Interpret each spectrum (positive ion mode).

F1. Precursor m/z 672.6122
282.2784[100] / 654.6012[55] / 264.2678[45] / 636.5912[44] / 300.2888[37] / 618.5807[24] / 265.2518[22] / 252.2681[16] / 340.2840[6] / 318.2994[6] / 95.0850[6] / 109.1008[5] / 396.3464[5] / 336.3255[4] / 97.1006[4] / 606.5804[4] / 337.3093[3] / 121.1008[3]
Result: Tentatively the lipid Cer 40:0;O5 (C40H81NO6, [M+H]+). Estimated probability 0.68. Retention time: 23.1 min.
Peaks: 95.0850 C7H11+ | 97.1006 C7H13+ | 109.1008 C8H13+ | 252.2681 C17H34N+ | 264.2678 C18H34N+ | 265.2518 C18H33O+ | 282.2784 C18H36NO+ | 300.2888 C18H38NO2+ | 318.2994 C18H40NO3+ | 336.3255 C22H42NO+ | 340.2840 C20H38NO3+ | 618.5807 C40H76NO3+ (loss of 3 H2O) | 636.5912 C40H78NO4+ (loss of 2 H2O) | 654.6012 C40H80NO5+ (loss of H2O)

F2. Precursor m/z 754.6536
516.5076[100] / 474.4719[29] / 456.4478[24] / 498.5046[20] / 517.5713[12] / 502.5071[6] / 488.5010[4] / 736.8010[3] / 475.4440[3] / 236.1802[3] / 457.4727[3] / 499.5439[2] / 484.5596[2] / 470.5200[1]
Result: The ion is C45H88NO7+. A better scan would help confirm this. Retention time: 23.1 min.

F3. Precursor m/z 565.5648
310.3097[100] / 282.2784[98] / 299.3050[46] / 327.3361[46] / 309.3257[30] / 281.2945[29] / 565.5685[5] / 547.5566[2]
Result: [M+H]+ of C36H72N2O2; probably N-[2-(hexadecanoylamino)ethyl]octadecanamide, CCCCCCCCCCCCCCCCCC(=O)NCCNC(=O)CCCCCCCCCCCCCCC or a near isomer. Class: Fatty Acyls. Estimated probability 0.73. Retention time: 23.2 min.
Chance of each structure for C36H72N2O2 [M+H]+: N-[2-(hexadecanoylamino)ethyl]octadecanamide, CCCCCCCCCCCCCCCCCC(=O)NCCNC(=O)CCCCCCCCCCCCCCC (0.73) | not listed (0.27)
Peaks: 281.2945 C18H37N2+ | 282.2784 C18H36NO+ | 299.3050 C18H39N2O+ | 309.3257 C20H41N2+ | 310.3097 C20H40NO+ | 327.3361 C20H43N2O+ | 565.5685 C36H73N2O2+ precursor

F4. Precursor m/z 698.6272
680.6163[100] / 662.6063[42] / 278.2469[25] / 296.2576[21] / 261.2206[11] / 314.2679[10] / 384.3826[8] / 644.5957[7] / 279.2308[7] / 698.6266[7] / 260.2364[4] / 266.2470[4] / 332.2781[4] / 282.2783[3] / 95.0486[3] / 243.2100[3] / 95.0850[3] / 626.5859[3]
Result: C42H84NO6+; most likely C42H83NO6 as [M+H]+. No structure assigned. Estimated probability 0.99. Retention time: 23.2 min.
Peaks: 261.2206 C18H29O+ | 278.2469 C18H32NO+ | 279.2308 C18H31O2+ | 296.2576 C18H34NO2+ | 314.2679 C18H36NO3+ | 384.3826 C24H50NO2+ | 644.5957 C42H78NO3+ (loss of 3 H2O) | 662.6063 C42H80NO4+ (loss of 2 H2O) | 680.6163 C42H82NO5+ (loss of H2O) | 698.6266 C42H84NO6+ precursor

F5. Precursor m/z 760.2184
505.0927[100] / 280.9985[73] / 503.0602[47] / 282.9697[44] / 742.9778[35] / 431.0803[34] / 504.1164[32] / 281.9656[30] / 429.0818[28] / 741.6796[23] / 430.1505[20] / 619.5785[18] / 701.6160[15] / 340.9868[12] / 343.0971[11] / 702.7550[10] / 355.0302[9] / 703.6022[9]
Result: Likely siloxane background ion. A better scan would help confirm this. Estimated probability 0.93. Retention time: 23.2 min.

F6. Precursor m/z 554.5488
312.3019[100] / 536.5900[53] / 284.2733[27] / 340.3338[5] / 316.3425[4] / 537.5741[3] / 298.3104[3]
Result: Tentative composition C35H72NO3+. Estimated probability 0.65. Retention time: 23.3 min.

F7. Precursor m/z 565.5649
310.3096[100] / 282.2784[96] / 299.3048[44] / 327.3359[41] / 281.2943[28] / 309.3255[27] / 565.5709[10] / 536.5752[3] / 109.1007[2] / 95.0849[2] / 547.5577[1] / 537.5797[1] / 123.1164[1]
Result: [M+H]+ of C36H72N2O2; probably N-[2-(hexadecanoylamino)ethyl]octadecanamide, CCCCCCCCCCCCCCCCCC(=O)NCCNC(=O)CCCCCCCCCCCCCCC or a near isomer. Class: Fatty Acyls. Estimated probability 0.73. Retention time: 23.3 min.
Chance of each structure for C36H72N2O2 [M+H]+: N-[2-(hexadecanoylamino)ethyl]octadecanamide, CCCCCCCCCCCCCCCCCC(=O)NCCNC(=O)CCCCCCCCCCCCCCC (0.73) | not listed (0.27)
Peaks: 281.2943 C18H37N2+ | 282.2784 C18H36NO+ | 299.3048 C18H39N2O+ | 309.3255 C20H41N2+ | 310.3096 C20H40NO+ | 327.3359 C20H43N2O+ | 565.5709 C36H73N2O2+ precursor

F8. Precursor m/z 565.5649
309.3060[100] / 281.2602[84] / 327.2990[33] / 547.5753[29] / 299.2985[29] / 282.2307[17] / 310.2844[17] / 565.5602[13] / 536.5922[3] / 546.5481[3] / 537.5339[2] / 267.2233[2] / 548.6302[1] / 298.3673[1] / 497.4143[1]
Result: The ion is C36H73N2O2+. A better scan would help confirm this. Retention time: 23.3 min.

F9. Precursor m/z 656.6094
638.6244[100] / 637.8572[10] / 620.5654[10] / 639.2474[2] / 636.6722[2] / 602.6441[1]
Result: Likely inorganic or metal-containing ion. Estimated probability 0.65. Retention time: 23.4 min.

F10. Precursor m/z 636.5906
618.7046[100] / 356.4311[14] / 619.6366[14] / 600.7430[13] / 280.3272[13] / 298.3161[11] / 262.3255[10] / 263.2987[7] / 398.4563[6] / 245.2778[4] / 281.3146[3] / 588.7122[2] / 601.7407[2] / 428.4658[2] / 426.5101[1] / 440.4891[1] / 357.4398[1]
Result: The ion is C40H78NO4+. A better scan would help confirm this. Some main peaks are unassigned, so the spectrum may be mixed. Retention time: 23.4 min.

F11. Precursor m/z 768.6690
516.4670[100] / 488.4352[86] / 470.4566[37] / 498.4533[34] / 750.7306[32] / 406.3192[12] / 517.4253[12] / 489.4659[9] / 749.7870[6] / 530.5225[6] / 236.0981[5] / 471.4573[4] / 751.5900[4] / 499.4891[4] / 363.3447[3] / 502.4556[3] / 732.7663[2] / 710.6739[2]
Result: The ion is C46H90NO7+. A better scan would help confirm this. Retention time: 23.5 min.

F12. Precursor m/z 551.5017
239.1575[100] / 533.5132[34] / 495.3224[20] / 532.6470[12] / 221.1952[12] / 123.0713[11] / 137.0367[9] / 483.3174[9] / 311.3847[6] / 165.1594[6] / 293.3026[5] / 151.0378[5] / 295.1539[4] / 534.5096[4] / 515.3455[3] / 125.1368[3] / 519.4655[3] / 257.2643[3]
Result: The ion is C35H67O4+. A better scan would help confirm this. Retention time: 23.5 min.

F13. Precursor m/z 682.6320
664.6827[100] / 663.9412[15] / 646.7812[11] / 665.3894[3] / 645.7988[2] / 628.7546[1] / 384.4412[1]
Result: Tentative composition C42H84NO5+. Some main peaks are unassigned, so the spectrum may be mixed. Retention time: 23.5 min.

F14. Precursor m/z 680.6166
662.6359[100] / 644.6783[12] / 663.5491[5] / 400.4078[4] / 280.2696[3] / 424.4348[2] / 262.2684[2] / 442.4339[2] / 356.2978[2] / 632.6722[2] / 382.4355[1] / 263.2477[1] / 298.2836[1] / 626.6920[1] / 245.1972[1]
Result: Likely inorganic or metal-containing ion. Estimated probability 0.80. Retention time: 23.6 min.

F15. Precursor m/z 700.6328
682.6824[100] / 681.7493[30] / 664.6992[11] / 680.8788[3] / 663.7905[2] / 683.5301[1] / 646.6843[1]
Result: The ion is C42H84NO6+. What was isolated is the M+2 isotope of that ion. Retention time: 23.6 min.

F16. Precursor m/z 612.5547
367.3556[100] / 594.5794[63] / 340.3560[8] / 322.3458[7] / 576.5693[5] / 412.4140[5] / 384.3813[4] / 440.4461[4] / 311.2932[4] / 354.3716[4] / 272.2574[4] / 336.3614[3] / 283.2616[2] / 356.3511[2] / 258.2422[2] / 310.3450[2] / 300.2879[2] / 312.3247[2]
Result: Likely inorganic or metal-containing ion. A better scan would help confirm this. Estimated probability 0.78. Retention time: 23.6 min.

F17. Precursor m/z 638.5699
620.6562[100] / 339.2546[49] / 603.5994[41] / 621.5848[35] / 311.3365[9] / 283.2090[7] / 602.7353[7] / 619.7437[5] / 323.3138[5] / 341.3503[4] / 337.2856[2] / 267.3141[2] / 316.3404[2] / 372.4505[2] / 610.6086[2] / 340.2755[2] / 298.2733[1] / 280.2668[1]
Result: Tentative composition C39H76NO5+. A better scan would help confirm this. Some main peaks are unassigned, so the spectrum may be mixed. Retention time: 23.6 min.

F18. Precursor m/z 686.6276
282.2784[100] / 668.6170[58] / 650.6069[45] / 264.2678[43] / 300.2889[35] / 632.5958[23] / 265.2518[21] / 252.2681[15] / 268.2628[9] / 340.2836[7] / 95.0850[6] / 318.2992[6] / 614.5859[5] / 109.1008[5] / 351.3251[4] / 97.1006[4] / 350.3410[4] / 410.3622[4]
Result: Tentatively the lipid Cer 41:0;O5 (C41H83NO6, [M+H]+). Estimated probability 0.78. Retention time: 23.7 min.
Peaks: 95.0850 C7H11+ | 97.1006 C7H13+ | 109.1008 C8H13+ | 252.2681 C17H34N+ | 264.2678 C18H34N+ | 265.2518 C18H33O+ | 268.2628 C17H34NO+ | 282.2784 C18H36NO+ | 300.2889 C18H38NO2+ | 318.2992 C18H40NO3+ | 340.2836 C20H38NO3+ | 350.3410 C23H44NO+ | 351.3251 C23H43O2+ | 614.5859 C41H76NO2+ (loss of H8O4) | 632.5958 C41H78NO3+ (loss of 3 H2O) | 650.6069 C41H80NO4+ (loss of 2 H2O) | 668.6170 C41H82NO5+ (loss of H2O)

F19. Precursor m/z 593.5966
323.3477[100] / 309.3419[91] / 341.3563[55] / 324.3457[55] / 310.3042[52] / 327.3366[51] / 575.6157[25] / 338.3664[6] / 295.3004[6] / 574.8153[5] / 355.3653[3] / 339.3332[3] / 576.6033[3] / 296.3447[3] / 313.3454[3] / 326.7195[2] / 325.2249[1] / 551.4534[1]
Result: The ion is C38H77N2O2+. A better scan would help confirm this. Some main peaks are unassigned, so the spectrum may be mixed. Retention time: 23.7 min.

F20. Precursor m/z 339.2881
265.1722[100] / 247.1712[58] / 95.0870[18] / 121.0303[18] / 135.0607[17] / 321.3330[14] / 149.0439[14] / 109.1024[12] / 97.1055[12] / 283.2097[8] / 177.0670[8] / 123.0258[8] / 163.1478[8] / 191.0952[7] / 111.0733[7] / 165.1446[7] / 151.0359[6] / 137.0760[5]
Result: The ion is C21H39O3+. A better scan would help confirm this. Some main peaks are unassigned, so the spectrum may be mixed. Retention time: 23.7 min.

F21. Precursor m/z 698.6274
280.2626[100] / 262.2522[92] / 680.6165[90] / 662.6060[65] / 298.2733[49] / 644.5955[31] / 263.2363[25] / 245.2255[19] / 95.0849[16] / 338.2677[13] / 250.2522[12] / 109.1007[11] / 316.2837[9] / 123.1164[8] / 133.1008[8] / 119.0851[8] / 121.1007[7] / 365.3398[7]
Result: C42H84NO6+; most likely C42H83NO6 as [M+H]+. No structure assigned. Class: Sphingolipids. Estimated probability 0.99. Retention time: 23.7 min.
Peaks: 95.0849 C7H11+ | 109.1007 C8H13+ | 119.0851 C9H11+ | 121.1007 C9H13+ | 123.1164 C9H15+ | 133.1008 C10H13+ | 245.2255 C18H29+ | 250.2522 C17H32N+ | 262.2522 C18H32N+ | 263.2363 C18H31O+ | 280.2626 C18H34NO+ | 298.2733 C18H36NO2+ | 316.2837 C18H38NO3+ | 338.2677 C20H36NO3+ | 365.3398 C24H45O2+ | 644.5955 C42H78NO3+ (loss of 3 H2O) | 662.6060 C42H80NO4+ (loss of 2 H2O) | 680.6165 C42H82NO5+ (loss of H2O)

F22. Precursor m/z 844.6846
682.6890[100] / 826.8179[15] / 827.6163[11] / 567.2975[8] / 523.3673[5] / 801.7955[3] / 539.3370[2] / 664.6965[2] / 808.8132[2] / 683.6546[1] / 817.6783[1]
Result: Tentative composition C48H94NO10+. A better scan would help confirm this. Retention time: 23.7 min.

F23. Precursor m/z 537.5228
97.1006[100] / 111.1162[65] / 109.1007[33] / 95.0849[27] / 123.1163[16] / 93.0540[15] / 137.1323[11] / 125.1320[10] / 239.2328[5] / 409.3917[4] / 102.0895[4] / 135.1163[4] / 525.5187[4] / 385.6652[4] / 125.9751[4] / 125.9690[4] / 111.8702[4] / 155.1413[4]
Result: C35H69O3+; most likely C35H68O3 as [M+H]+. No structure assigned. Estimated probability 0.81. Retention time: 23.7 min.
Peaks: 93.0540 C3H9O3+ | 95.0849 C7H11+ | 97.1006 C7H13+ | 109.1007 C8H13+ | 111.1162 C8H15+ | 123.1163 C9H15+ | 125.1320 C9H17+ | 137.1323 C10H17+

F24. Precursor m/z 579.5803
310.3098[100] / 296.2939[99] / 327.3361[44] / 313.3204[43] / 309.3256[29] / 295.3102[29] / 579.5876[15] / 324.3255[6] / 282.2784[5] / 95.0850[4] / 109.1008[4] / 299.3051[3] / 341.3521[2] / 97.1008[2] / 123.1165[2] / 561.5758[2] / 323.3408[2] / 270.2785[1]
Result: [M+H]+ of C37H74N2O2; probably N-[2-(heptadecanoylamino)ethyl]octadecanamide, CCCCCCCCCCCCCCCCCC(=O)NCCNC(=O)CCCCCCCCCCCCCCCC or a near isomer. Class: Fatty Acyls. Estimated probability 0.74. Retention time: 23.8 min.
Chance of each structure for C37H74N2O2 [M+H]+: N-[2-(heptadecanoylamino)ethyl]octadecanamide, CCCCCCCCCCCCCCCCCC(=O)NCCNC(=O)CCCCCCCCCCCCCCCC (0.74) | not listed (0.26)
Peaks: 95.0850 C7H11+ | 282.2784 C18H36NO+ | 295.3102 C19H39N2+ | 296.2939 C19H38NO+ | 309.3256 C20H41N2+ | 310.3098 C20H40NO+ | 313.3204 C19H41N2O+ | 324.3255 C21H42NO+ | 327.3361 C20H43N2O+

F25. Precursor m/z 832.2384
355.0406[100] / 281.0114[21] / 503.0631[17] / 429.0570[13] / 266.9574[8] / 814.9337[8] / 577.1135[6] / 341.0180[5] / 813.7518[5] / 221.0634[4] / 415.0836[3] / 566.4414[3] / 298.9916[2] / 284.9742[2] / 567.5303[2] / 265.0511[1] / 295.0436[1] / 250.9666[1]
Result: Likely siloxane background ion. A better scan would help confirm this. Estimated probability 0.93. Retention time: 23.8 min.

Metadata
Source given for the study: soil microbial community
Instrument: LTQ Orbitrap Velos Pro
Sample metadata: method: LC-MS/MS positive mode, reversed-phase lipidomics; time: 20 min after wet-up; treatment: rewetting with water to 19% gravimetric water; material: arid grassland soil
Data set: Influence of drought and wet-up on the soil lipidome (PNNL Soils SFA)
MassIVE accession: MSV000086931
